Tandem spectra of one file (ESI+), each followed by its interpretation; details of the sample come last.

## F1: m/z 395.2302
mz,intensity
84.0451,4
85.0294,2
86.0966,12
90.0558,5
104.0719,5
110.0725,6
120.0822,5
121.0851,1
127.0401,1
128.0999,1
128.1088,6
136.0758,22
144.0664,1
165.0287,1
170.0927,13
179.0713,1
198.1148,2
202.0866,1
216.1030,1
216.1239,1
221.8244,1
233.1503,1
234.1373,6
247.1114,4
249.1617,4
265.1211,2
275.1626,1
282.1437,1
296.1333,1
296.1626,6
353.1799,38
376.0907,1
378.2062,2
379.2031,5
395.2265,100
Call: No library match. Candidate ion formulas, none certain: C19H31N4O5+ (score 0.09, explains 76%). Low-mass fragments fit 90.0558 C3H8NO2+, 86.0966 C5H12N+, 84.0451 C4H6NO+. Possible markers: 86.0966 (leucine or isoleucine immonium). tR 1.4 min.

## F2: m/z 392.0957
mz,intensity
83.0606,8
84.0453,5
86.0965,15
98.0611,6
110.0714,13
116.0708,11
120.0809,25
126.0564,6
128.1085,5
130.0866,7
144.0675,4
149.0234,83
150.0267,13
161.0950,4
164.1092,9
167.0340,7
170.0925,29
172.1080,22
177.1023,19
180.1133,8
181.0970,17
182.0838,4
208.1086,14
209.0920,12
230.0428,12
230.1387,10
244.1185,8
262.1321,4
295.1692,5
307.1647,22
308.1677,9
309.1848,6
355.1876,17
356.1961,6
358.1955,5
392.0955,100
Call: Composition C16H19NNaO9+; not identified further. This ion alone may not settle the call. tR 1.5 min.

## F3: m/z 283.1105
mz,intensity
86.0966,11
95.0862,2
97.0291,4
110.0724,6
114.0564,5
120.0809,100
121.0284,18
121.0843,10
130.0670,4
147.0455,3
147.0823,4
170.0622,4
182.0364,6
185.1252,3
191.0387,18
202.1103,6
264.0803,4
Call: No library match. Formula: undetermined. Low-mass fragments fit 120.0809 C8H10N+, 86.0966 C5H12N+. Possible markers: 120.0809 (phenylalanine immonium). tR 2.1 min.

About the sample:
Sample origin: Zea mays
MS platform: Q-Exactive
Preparation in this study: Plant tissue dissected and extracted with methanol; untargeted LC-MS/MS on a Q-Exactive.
Material: corn plant tissue
Treatment: untreated control
Extract: methanol
Study: Corn-Bacillus Interaction V
